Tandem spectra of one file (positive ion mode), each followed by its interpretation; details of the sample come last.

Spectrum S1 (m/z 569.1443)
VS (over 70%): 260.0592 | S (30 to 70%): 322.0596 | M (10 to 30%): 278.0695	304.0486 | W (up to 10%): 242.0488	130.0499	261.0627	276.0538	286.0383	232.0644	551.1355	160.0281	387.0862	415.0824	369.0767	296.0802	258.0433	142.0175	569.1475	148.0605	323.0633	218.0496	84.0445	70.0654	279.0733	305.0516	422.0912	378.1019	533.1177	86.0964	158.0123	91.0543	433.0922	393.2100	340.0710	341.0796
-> Small ions: 130.0499 C5H8NO3+. Eluted at 115 s.

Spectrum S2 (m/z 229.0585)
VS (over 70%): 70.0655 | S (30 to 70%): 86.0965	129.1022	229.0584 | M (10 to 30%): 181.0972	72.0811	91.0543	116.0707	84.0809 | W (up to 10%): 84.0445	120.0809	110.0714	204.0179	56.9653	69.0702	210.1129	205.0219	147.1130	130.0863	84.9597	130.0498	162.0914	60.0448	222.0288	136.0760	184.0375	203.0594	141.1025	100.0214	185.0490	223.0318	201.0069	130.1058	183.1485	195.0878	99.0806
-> Small ions: 120.0809 C8H10N+, 116.0707 C5H10NO2+, 110.0714 C5H8N3+, 91.0543 C7H7+, 84.0445 C4H6NO+, 72.0811 C4H10N+, 70.0655 C4H8N+. Commonly read as 91.0543 (benzyl or tropylium), 70.0655 (proline immonium), though other structures fit. Eluted at 115 s.

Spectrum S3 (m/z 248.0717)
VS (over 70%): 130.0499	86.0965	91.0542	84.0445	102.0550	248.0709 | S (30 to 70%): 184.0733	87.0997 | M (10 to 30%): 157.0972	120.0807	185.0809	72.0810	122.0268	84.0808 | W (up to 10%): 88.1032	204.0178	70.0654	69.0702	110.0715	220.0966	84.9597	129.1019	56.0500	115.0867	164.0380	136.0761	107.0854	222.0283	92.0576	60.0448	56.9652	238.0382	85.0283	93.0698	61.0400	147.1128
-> Small ions: 157.0972 C7H13N2O2+, 130.0499 C5H8NO3+, 115.0867 C5H11N2O+, 102.0550 C4H8NO2+, 91.0542 C7H7+, 86.0965 C5H12N+, 84.0808 C5H10N+, 84.0445 C4H6NO+, 72.0810 C4H10N+, 70.0654 C4H8N+, 69.0702 C5H9+, 56.0500 C3H6N+. Commonly read as 91.0542 (benzyl or tropylium), 84.0445 (glutamate or glutamine fragment), though other structures fit. Eluted at 115 s.

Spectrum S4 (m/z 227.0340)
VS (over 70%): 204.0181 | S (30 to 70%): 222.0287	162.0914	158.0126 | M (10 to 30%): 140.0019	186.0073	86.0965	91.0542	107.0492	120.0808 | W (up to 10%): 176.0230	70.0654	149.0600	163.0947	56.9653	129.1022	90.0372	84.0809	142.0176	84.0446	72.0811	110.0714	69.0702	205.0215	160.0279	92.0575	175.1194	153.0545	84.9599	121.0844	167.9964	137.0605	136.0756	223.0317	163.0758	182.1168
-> Reads as metal adduct ion. Eluted at 116 s.

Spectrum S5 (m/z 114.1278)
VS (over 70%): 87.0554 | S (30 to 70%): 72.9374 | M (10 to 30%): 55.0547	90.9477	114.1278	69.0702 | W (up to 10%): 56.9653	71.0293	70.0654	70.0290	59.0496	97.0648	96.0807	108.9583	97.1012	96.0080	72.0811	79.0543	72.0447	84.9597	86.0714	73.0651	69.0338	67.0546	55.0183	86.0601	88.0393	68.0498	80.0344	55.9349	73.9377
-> Tentative composition C7H16N+. Some main peaks are unassigned, so the spectrum may be mixed. Eluted at 117 s.

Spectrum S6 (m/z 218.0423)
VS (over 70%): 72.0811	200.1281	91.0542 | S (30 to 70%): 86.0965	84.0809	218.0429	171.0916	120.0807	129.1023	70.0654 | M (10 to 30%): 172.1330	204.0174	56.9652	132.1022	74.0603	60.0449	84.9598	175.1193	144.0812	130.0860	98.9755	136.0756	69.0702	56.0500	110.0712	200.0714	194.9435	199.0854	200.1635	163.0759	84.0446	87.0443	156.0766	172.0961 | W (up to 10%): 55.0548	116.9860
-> Small ions: 110.0712 C5H8N3+, 91.0542 C7H7+, 87.0443 C4H7O2+, 84.0446 C4H6NO+, 74.0603 C3H8NO+, 60.0449 C2H6NO+, 56.0500 C3H6N+, 55.0548 C4H7+. Commonly read as 91.0542 (benzyl or tropylium), though other structures fit. Eluted at 117 s.

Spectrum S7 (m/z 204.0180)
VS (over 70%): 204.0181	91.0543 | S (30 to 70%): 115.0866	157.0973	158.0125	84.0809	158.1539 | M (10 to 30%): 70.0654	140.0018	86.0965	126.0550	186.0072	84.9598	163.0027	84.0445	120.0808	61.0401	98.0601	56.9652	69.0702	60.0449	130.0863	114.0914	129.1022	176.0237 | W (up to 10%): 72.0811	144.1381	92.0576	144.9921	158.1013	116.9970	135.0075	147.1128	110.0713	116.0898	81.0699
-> Probably not a sample metabolite as such: calcium adduct ion, CaC5H10NO5+. Eluted at 118 s.

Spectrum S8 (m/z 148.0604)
VS (over 70%): 84.0445 [C4H6NO+] | S (30 to 70%): 102.0550 [C4H8NO2+] | M (10 to 30%): 130.0499 [C5H8NO3+]	88.9527	84.0809	56.9653	121.0648 | W (up to 10%): 91.0543	120.0808	130.0862	121.0285	110.0713	148.0605 [precursor]	119.0490	106.9631	105.0335	84.9598	123.0383	85.0285	93.0700	119.0367	115.0411	83.0494	124.0283	131.0853	56.0500	85.0478	124.0461	85.0841	114.0331	110.0307	124.9739	131.0482	119.0857	107.0495	55.0548
-> Likely formula C5H9NO4 ([M+H]+, ion C5H10NO4+). Eluted at 118 s.
Structure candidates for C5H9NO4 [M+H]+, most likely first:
- 0.35 glutamic acid, NC(CCC(=O)O)C(=O)O
- 0.17 4-Hydroxyglutamate semialdehyde, NC(CC(O)C=O)C(=O)O
- 0.48 none of these

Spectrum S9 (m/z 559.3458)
VS (over 70%): 136.0758 [C8H10NO+]	86.0965 [C5H12N+] | S (30 to 70%): 185.1285 [C9H17N2O2+]	129.1022 [C6H13N2O+]	157.1336 [C8H17N2O+]	559.3447 [precursor]	147.1128 [C6H15N2O2+]	314.1703 [C14H24N3O5+] | M (10 to 30%): 295.1649 [C15H23N2O4+]	246.1811 [C11H24N3O3+]	84.0809 [C5H10N+]	70.0654 [C4H8N+]	130.0864 [C6H12NO2+]	72.0811 [C4H10N+]	201.0871 [C8H13N2O4+]	102.0549 [C4H8NO2+]	225.0984 [C9H13N4O3+]	130.0499 [C5H8NO3+]	260.0596	84.0446 [C4H6NO+]	183.1131 [C9H15N2O2+]	229.1544 [C11H21N2O3+]	110.0715 [C5H8N3+] | W (up to 10%): 173.0922 [C7H13N2O3+]	357.2127 [C16H29N4O5+]	148.0604 [C5H10NO4+]	201.1235 [C9H17N2O3+]	155.0818 [C7H11N2O2+]	91.0542 [C7H7+]	183.1488 [C10H19N2O+]	228.1712 [C11H22N3O2+]	120.0809 [C8H10N+]	446.2638 [C24H36N3O5+]	385.2447	119.0492	217.1192
-> Tentative composition C25H47N6O8+. This spectrum alone may not be enough to confirm it. Eluted at 119 s.

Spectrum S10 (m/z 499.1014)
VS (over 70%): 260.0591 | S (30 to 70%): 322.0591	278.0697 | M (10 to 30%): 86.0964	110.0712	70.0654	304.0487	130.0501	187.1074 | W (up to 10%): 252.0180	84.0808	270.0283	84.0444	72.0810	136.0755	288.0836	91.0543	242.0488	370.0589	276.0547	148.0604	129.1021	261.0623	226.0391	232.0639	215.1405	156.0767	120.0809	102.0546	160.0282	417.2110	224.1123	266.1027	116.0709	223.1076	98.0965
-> Formula candidates: C20H23N2O11S+ (score 0.19, explains 94%). Small ions: 136.0755 C8H10NO+, 130.0501 C5H8NO3+, 129.1021 C6H13N2O+, 110.0712 C5H8N3+, 91.0543 C7H7+, 86.0964 C5H12N+, 84.0808 C5H10N+, 84.0444 C4H6NO+, 72.0810 C4H10N+, 70.0654 C4H8N+. Commonly read as 110.0712 (histidine immonium), 86.0964 (leucine or isoleucine immonium), 70.0654 (proline immonium), though other structures fit. Eluted at 119 s.

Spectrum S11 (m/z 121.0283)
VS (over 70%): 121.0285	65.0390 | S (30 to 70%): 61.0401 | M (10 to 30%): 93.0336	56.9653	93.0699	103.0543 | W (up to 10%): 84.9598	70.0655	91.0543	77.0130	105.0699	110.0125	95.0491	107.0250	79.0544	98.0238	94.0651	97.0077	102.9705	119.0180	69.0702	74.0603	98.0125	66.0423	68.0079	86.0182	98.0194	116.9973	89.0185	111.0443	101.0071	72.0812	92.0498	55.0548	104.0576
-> Mass differences fit CO to 93.0336. Small ions: 93.0336 C6H5O+, 70.0655 C4H8N+, 65.0390 C5H5+. Eluted at 120 s.

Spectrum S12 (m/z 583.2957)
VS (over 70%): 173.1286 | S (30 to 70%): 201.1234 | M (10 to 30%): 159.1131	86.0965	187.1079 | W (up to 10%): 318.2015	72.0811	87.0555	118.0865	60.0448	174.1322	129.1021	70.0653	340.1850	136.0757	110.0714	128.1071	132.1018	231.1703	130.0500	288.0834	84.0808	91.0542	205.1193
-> Small ions: 173.1286 C8H17N2O2+, 159.1131 C7H15N2O2+, 87.0555 C3H7N2O+, 86.0965 C5H12N+, 72.0811 C4H10N+. Commonly read as 86.0965 (leucine or isoleucine immonium), though other structures fit. Eluted at 122 s.

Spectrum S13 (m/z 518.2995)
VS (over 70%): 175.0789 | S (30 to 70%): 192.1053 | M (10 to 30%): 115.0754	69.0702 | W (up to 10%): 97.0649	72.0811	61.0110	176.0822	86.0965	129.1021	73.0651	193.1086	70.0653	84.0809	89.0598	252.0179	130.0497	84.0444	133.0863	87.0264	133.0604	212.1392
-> Small ions: 115.0754 C6H11O2+, 69.0702 C5H9+. Eluted at 125 s.

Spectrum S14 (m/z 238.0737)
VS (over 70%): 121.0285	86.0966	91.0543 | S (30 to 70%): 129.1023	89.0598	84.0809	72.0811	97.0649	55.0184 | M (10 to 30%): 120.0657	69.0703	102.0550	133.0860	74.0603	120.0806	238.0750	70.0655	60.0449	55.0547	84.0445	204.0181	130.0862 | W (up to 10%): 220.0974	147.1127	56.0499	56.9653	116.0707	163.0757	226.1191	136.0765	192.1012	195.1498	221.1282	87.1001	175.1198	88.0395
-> Formula candidates: C8H16NO5S+ (score 0.65, explains 90%). If right, neutral C8H15NO5S, [M+H]+. Under C8H16NO5S+: assigned ions: 136.0765 C8H10NO+, 130.0862 C6H12NO2+, 121.0285 C7H5O2+, 120.0806 C8H10N+, 120.0657 C4H10NO3+, 116.0707 C5H10NO2+, 102.0550 C4H8NO2+, 97.0649 C6H9O+, 91.0543 C7H7+, 89.0598 C4H9O2+, 88.0395 C3H6NO2+, 86.0966 C5H12N+, 84.0809 C5H10N+, 84.0445 C4H6NO+, 74.0603 C3H8NO+, 72.0811 C4H10N+, 70.0655 C4H8N+, 69.0703 C5H9+, 60.0449 C2H6NO+, 56.0499 C3H6N+, 55.0547 C4H7+, 55.0184 C3H3O+. Eluted at 125 s.

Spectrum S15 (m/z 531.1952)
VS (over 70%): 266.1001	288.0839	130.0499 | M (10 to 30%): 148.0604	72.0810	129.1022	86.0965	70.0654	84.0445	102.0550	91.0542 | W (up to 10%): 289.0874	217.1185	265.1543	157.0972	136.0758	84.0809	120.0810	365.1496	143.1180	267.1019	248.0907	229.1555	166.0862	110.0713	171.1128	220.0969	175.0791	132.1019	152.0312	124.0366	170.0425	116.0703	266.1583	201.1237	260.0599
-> The ion at 266.1001 would be the monomer if this is a proton-bound dimer. Formula candidates: C26H31N2O10+ (score 0.13, explains 100%). Small ions: 157.0972 C7H13N2O2+, 136.0758 C8H10NO+, 130.0499 C5H8NO3+, 129.1022 C6H13N2O+, 120.0810 C8H10N+, 102.0550 C4H8NO2+, 91.0542 C7H7+, 86.0965 C5H12N+, 84.0809 C5H10N+, 84.0445 C4H6NO+, 72.0810 C4H10N+, 70.0654 C4H8N+. Commonly read as 86.0965 (leucine or isoleucine immonium), though other structures fit. Eluted at 127 s.

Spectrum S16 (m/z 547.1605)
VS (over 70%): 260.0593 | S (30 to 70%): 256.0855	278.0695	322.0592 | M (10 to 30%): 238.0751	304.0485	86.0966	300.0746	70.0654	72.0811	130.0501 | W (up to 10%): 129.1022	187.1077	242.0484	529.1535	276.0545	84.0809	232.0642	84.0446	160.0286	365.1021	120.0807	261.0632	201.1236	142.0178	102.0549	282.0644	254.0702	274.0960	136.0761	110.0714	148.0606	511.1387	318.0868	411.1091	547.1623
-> Small ions: 136.0761 C8H10NO+, 130.0501 C5H8NO3+, 129.1022 C6H13N2O+, 120.0807 C8H10N+, 102.0549 C4H8NO2+, 86.0966 C5H12N+, 84.0809 C5H10N+, 84.0446 C4H6NO+, 72.0811 C4H10N+, 70.0654 C4H8N+. Commonly read as 86.0966 (leucine or isoleucine immonium), though other structures fit. Eluted at 127 s.

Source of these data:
Sample origin: Homo sapiens
MS platform: Q Exactive
Study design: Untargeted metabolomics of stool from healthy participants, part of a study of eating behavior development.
Material: stool
Clinical group: healthy
Extract: ethanol-water (9:1)
Method: C18 RP-UHPLC, Q Exactive, positive mode
Dataset: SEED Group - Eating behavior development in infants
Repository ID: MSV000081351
